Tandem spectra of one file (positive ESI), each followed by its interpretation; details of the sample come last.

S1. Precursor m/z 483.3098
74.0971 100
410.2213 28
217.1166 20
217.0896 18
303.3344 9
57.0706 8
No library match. No confident formula. Low-mass fragments fit 74.0971 C4H12N+, 57.0706 C4H9+. tR 9.4 min.

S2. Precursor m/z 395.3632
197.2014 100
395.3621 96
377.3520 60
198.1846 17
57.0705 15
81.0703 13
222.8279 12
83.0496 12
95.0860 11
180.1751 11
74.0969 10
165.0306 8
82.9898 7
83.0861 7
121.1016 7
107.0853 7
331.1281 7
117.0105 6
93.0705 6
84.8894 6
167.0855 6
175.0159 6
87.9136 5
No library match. No confident formula. Low-mass fragments fit 121.1016 C9H13+, 95.0860 C7H11+, 93.0705 C7H9+, 83.0861 C6H11+, 83.0496 C5H7O+, 81.0703 C6H9+, 74.0969 C4H12N+, 57.0705 C4H9+. tR 9.7 min.

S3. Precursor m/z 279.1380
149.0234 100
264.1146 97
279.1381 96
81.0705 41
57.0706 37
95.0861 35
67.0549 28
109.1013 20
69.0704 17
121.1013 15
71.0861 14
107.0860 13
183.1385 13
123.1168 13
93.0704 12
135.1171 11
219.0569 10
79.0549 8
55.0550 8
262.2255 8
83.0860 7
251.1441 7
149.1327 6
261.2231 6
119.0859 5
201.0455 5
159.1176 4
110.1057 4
The ion is C19H19O2+. tR 10.3 min.
Peak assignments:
- m/z 55.0550 C4H7+
- m/z 57.0706 C4H9+
- m/z 67.0549 C5H7+
- m/z 69.0704 C5H9+
- m/z 71.0861 C5H11+
- m/z 79.0549 C6H7+
- m/z 81.0705 C6H9+
- m/z 83.0860 C6H11+
- m/z 93.0704 C7H9+
- m/z 95.0861 C7H11+
- m/z 107.0860 C8H11+
- m/z 109.1013 C8H13+
- m/z 119.0859 C9H11+
- m/z 121.1013 C9H13+
- m/z 159.1176 C12H15+
- m/z 251.1441 C18H19O+ (loss of CO)
- m/z 264.1146 C18H16O2+•
- m/z 279.1381 precursor

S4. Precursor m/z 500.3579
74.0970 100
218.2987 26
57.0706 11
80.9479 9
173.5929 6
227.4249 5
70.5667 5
Tentative composition C27H50NO7+. tR 10.4 min.
Peak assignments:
- m/z 57.0706 C4H9+
- m/z 74.0970 C4H12N+

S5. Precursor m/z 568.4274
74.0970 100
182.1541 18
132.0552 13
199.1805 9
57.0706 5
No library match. No confident formula. Low-mass fragments fit 74.0970 C4H12N+, 57.0706 C4H9+. tR 11.2 min.

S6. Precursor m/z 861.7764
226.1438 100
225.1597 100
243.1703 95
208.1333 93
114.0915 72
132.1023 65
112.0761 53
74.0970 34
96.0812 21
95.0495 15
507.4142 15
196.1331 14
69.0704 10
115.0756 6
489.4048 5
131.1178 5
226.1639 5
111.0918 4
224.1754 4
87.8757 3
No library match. No confident formula. Low-mass fragments fit 132.1023 C6H14NO2+, 131.1178 C6H15N2O+, 115.0756 C6H11O2+, 114.0915 C6H12NO+, 112.0761 C6H10NO+, 96.0812 C6H10N+, 95.0495 C6H7O+, 74.0970 C4H12N+, 69.0704 C5H9+. tR 11.3 min.

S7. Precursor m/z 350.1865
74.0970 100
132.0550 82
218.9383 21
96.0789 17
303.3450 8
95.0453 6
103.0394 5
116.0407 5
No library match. No confident formula. Low-mass fragments fit 103.0394 C4H7O3+, 74.0970 C4H12N+. tR 11.3 min.

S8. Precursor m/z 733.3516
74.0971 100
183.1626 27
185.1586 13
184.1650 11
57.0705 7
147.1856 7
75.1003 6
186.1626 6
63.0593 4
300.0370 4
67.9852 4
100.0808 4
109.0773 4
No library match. No confident formula. Low-mass fragments fit 74.0971 C4H12N+, 57.0705 C4H9+. tR 11.3 min.

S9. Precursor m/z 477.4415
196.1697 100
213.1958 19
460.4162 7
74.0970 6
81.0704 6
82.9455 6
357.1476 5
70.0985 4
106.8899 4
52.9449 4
Tentative composition C30H57N2O2+. tR 11.4 min.
Peak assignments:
- m/z 74.0970 C4H12N+
- m/z 81.0704 C6H9+
- m/z 196.1697 C12H22NO+
- m/z 460.4162 C30H54NO2+ (loss of NH3)

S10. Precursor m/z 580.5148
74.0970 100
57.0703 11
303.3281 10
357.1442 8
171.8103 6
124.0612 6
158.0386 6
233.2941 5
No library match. No confident formula. Low-mass fragments fit 74.0970 C4H12N+, 57.0703 C4H9+. tR 11.4 min.

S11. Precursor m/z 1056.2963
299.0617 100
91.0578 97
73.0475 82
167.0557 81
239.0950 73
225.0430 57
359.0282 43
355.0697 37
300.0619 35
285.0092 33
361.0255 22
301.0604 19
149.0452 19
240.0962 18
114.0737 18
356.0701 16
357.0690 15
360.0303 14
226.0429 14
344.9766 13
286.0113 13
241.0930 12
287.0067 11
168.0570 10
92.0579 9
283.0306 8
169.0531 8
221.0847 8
Reads as siloxane background ion. tR 11.7 min.

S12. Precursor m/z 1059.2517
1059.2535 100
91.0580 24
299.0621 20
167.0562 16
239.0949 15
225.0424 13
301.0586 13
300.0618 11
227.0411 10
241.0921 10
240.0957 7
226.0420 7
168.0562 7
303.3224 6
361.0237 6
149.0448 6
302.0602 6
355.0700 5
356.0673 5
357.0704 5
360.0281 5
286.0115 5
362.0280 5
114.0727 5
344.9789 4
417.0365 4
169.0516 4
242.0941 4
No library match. No confident formula. Low-mass fragments fit 169.0516 C9H5N4+, 168.0562 C10H6N3+, 149.0448 C5H9O5+. tR 12.7 min.

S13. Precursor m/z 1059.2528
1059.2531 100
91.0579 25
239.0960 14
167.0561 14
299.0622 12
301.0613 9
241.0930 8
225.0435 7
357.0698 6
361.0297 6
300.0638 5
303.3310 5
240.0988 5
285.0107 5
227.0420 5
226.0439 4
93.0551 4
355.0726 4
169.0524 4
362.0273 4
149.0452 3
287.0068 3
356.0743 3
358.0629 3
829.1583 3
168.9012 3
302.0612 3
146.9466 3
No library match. No confident formula. Low-mass fragments fit 149.0452 C5H9O5+, 93.0551 C3H9O3+. tR 13.7 min.

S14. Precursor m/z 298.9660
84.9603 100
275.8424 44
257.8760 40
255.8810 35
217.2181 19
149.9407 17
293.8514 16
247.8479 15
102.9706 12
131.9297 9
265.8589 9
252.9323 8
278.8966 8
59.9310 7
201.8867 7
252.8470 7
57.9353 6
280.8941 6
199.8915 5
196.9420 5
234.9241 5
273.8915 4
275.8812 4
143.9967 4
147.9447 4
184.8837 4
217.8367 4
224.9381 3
Reads as inorganic or metal-containing ion. tR 14.0 min.

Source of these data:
Source given for the study: environmental samples
Acquired on: Q Exactive HF
Preparation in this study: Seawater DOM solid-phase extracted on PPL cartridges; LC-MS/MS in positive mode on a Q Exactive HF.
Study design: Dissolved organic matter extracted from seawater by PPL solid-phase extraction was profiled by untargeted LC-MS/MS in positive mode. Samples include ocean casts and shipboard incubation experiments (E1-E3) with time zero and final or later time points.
Run details: extract: PPL solid-phase extraction; method: LC-MS/MS positive mode, Q Exactive HF; setting: incubation experiment E3; material: seawater dissolved organic matter
Project: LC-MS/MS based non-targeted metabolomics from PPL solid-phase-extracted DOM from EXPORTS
